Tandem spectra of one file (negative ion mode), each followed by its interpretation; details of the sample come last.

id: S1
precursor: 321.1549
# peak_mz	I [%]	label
59.0137	100	C2H3O2-
96.9601	10
END
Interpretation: C14H25O8-; most likely C14H26O8 as [M-H]-. No structure assigned. Estimated probability 0.71. Collision energy 27.5.

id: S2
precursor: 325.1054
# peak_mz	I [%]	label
78.9590	50	O3P-
96.9695	6	H2O4P-
152.9957	100	C3H6O5P- (C9H16O3 lost)
171.0062	5	C3H8O6P- (C9H14O2 lost)
171.1023	4	C9H15O3- (C3H7O5P lost)
325.1041	7	C12H22O8P- (precursor)
END
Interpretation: C12H22O8P-; most likely C12H23O8P as [M-H]-. No structure assigned. Class: Glycerophospholipids. Estimated probability 0.99. Collision energy 27.5.

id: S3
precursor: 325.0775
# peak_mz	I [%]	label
59.0137	23	C2H3O2-
70.8884	7
71.0138	15	C3H3O2-
72.9930	7	C2HO3-
78.9590	22
85.0295	57	C4H5O2-
92.9597	7
95.0136	13	C5H3O2-
96.9694	8
110.8988	7
112.8964	10
113.0244	100	C5H5O3-
130.8890	6
147.9656	6
152.9364	25
172.0092	8
175.0244	26	C6H7O6- (C5H10O5 lost)
176.9812	12
189.9764	8
193.0348	14
206.9553	17
216.8714	7
230.8725	9
232.8686	7
250.8345	7
264.9796	8
289.9328	8
325.0760	25	C11H17O11- (precursor)
END
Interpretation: C11H17O11-; most likely C11H18O11 as [M-H]-. No structure assigned. Estimated probability 0.81. Collision energy 27.5.
Structure candidates for C11H18O11 [M-H]-, most likely first: 0.06 O=C(O)C1OC(O)C(O)C(O)C1OC1OC(CO)C(O)C1O; 0.04 beta-GlcpA-(1->4)-Xylp, O=C(O)C1OC(OC2COC(O)C(O)C2O)C(O)C(O)C1O; 0.04 O=C(O)C1OC(O)C(O)C(OC2OC(CO)C(O)C2O)C1O; 0.03 O=C(O)C1OC(OC2C(O)OCC(O)C2O)C(O)C(O)C1O; 0.83 not listed

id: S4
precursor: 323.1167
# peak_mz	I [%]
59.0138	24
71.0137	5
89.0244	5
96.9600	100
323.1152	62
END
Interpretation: Ranked ion formulas (unconfirmed): C13H23O7S- 0.83. Under C13H23O7S-: assigned ions: 96.9600 HO4S-, 89.0244 C3H5O3-, 71.0137 C3H3O2-, 59.0138 C2H3O2-. Collision energy 27.5.

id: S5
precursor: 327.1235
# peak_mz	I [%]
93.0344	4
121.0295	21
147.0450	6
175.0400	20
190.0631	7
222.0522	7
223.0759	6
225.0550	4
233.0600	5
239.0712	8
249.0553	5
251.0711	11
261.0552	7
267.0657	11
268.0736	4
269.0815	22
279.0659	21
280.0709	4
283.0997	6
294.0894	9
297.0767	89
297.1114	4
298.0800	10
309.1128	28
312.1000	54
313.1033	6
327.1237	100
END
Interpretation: C19H19O5-; most likely C19H20O5 as [M-H]-. No structure assigned. Collision energy 27.5.

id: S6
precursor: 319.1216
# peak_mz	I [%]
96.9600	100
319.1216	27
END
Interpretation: Ranked ion formulas (unconfirmed): C14H23O6S- 0.20. Collision energy 27.5.

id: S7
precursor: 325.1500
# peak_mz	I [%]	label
59.0137	100	C2H3O2-
71.0138	4	C3H3O2-
134.0472	66
265.1289	10
END
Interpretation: C13H25O9-; most likely C11H22O7 as [M+CH3COO]-. No structure assigned. Estimated probability 0.84. Collision energy 27.5.

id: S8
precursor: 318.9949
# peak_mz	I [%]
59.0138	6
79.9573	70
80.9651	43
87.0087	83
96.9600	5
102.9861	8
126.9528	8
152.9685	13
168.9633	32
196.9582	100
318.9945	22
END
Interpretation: Ranked ion formulas (unconfirmed): C11H11O7S2- 0.14. By mass alone: 87.0087 C3H3O3-, 59.0138 C2H3O2-. Collision energy 27.5.

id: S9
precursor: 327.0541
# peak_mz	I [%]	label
58.9960	31	C2H3S-
73.0117	14	C3H5S-
74.9908	7	C2H3OS-
87.0087	5	C3H3O3-
102.9859	100	C3H3O2S-
121.0295	19	C7H5O2-
135.0122	50	C4H7O3S- (C10H8O4 lost)
135.0450	4	C8H7O2- (C6H8O5S lost)
161.0281	5	C6H9O3S- (C8H6O4 lost)
177.0214	7
205.0173	11	C7H9O5S- (C7H6O2 lost)
208.0217	5
327.0538	15	C14H15O7S- (precursor)
END
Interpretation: Tentative composition C14H15O7S-. Estimated probability 0.59. Collision energy 27.5.

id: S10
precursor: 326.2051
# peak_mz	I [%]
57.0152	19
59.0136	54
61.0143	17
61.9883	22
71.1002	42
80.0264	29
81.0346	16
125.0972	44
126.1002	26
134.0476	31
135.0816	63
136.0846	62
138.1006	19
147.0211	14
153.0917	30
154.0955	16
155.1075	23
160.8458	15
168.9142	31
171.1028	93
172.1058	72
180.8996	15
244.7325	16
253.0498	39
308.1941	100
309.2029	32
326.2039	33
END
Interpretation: Losses from the precursor: H2O to 308.1941. By mass alone: 171.1028 C9H15O3-, 125.0972 C8H13O-, 81.0346 C5H5O-, 59.0136 C2H3O2-. Collision energy 27.5.

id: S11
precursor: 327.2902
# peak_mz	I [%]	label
59.0138	100	C2H3O2-
327.2900	87	C20H39O3- (precursor)
END
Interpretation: C20H39O3-; most likely C20H40O3 as [M-H]-. No structure assigned. Estimated probability 0.89. Collision energy 27.5.
Structure candidates for C20H40O3 [M-H]-, most likely first: 0.19 3-hydroxyeicosanoate, CCCCCCCCCCCCCCCCCC(O)CC(=O)O; 0.81 not listed

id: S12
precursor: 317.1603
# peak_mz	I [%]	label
59.0138	18	C2H3O2-
71.0138	13	C3H3O2-
71.0503	6	C4H7O-
73.0295	5	C3H5O2-
75.0087	7	C2H3O3-
80.9651	8
96.9600	4
97.0296	7	C5H5O2-
99.0087	31	C4H3O3-
101.0244	5	C4H5O3-
125.0972	14	C8H13O- (C7H12O6 lost)
163.1128	17	C11H15O- (C4H10O6 lost)
181.1233	49	C11H17O2- (C4H8O5 lost)
182.1270	4
199.1337	35	C11H19O3- (C4H6O4 lost)
207.1025	46	C12H15O3- (C3H10O4 lost)
213.1132	4	C11H17O4- (C4H8O3 lost)
225.1129	91	C12H17O4- (C3H8O3 lost)
226.1163	7
231.1235	8	C11H19O5- (C4H6O2 lost)
243.1234	95
244.1276	6
255.1150	10
273.1263	24
317.1610	100	C15H25O7- (precursor)
END
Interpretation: The ion is C15H25O7-. Estimated probability 1.00. Collision energy 27.5.

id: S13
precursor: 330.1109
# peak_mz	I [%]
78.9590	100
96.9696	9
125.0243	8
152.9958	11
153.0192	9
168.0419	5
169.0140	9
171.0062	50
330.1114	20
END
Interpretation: Ranked ion formulas (unconfirmed): C14H21NO6P- 0.80. The first would be C14H22NO6P as [M-H]-. Under C14H21NO6P-: peaks explained: 171.0062 C3H8O6P-, 152.9958 C3H6O5P-, 125.0243 C6H5O3-, 96.9696 H2O4P-, 78.9590 O3P-. Collision energy 27.5.

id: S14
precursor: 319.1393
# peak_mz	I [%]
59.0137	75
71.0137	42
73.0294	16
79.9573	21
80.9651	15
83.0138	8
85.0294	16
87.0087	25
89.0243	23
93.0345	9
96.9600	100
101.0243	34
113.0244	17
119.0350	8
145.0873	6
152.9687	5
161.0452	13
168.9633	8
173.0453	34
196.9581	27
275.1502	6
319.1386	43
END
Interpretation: By mass alone: 145.0873 C7H13O3-, 113.0244 C5H5O3-, 101.0243 C4H5O3-, 93.0345 C6H5O-, 89.0243 C3H5O3-, 87.0087 C3H3O3-, 85.0294 C4H5O2-, 83.0138 C4H3O2-, 73.0294 C3H5O2-, 71.0137 C3H3O2-, 59.0137 C2H3O2-. Possible markers: 113.0244 (hexuronic acid or hexose fragment), 89.0243 (lactate). Collision energy 27.5.

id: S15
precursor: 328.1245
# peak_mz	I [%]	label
59.0137	13	C2H3O2-
61.9882	100
71.0137	5	C3H3O2-
123.0450	6	C7H7O2-
125.0245	9	C6H5O3-
167.0349	5	C8H7O4- (C3H15NO6 lost)
173.0453	5	C7H9O5- (C4H13NO5 lost)
293.1232	6
END
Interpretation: Tentative composition C11H22NO10-. Estimated probability 0.51. Collision energy 27.5.

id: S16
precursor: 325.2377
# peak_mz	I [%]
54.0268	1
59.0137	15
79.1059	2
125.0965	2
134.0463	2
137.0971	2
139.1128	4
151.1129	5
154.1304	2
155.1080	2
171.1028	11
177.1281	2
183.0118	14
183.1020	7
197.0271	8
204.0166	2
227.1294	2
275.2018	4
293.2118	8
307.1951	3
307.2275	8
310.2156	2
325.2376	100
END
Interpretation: C19H33O4-; most likely C19H34O4 as [M-H]-. No structure assigned. Collision energy 27.5.

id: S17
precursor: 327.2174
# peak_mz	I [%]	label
59.0139	3	C2H3O2-
97.0658	2	C6H9O-
111.0816	7	C7H11O-
169.1232	5	C10H17O2- (C8H14O3 lost)
171.1017	3
197.1182	41	C11H17O3- (C7H14O2 lost)
198.1213	2
199.1339	7	C11H19O3- (C7H12O2 lost)
211.1342	6	C12H19O3- (C6H12O2 lost)
239.1648	2
291.1968	2	C18H27O3- (2 H2O lost)
309.2049	2
327.2173	100	C18H31O5- (precursor)
END
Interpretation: C18H31O5-; most likely C18H32O5 as [M-H]-. No structure assigned. Class: Fatty Acyls. Estimated probability 1.00. Collision energy 27.5.

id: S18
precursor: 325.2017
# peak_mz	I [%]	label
71.0137	7	C3H3O2-
83.0502	5	C5H7O-
99.0814	5	C6H11O-
125.0969	5	C8H13O-
127.0763	17	C7H11O2- (C11H18O3 lost)
153.0918	15	C9H13O2- (C9H16O3 lost)
163.1126	4	C11H15O- (C7H14O4 lost)
171.1025	15	C9H15O3- (C9H14O2 lost)
185.1182	16	C10H17O3- (C8H12O2 lost)
197.1182	18	C11H17O3- (C7H12O2 lost)
209.1181	74	C12H17O3- (C6H12O2 lost)
210.1210	5
238.1202	9
289.1812	14	C18H25O3- (2 H2O lost)
307.1910	100
308.1946	16
325.2015	43	C18H29O5- (precursor)
END
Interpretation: C18H29O5-; most likely C18H30O5 as [M-H]-. No structure assigned. Estimated probability 0.99. Collision energy 27.5.

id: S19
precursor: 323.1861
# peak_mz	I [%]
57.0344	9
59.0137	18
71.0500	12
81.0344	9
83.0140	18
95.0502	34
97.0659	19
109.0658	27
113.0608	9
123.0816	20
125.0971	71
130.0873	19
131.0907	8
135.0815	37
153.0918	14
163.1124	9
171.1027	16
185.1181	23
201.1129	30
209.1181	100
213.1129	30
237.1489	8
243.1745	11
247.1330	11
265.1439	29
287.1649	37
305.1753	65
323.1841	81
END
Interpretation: Losses from the precursor: H2O to 305.1753, 2 H2O to 287.1649. By mass alone: 135.0815 C9H11O-, 130.0873 C6H12NO2-, 125.0971 C8H13O-, 123.0816 C8H11O-, 113.0608 C6H9O2-, 109.0658 C7H9O-, 97.0659 C6H9O-, 95.0502 C6H7O-, 83.0140 C4H3O2-, 81.0344 C5H5O-, 71.0500 C4H7O-, 59.0137 C2H3O2-, 57.0344 C3H5O-. Collision energy 27.5.

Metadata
Source given for the study: Calystegia hederacea
Mass spectrometer: Q Exactive
Data set: Reference metabolome of Calystegia hederacea, several tissues, redundant spectra removed
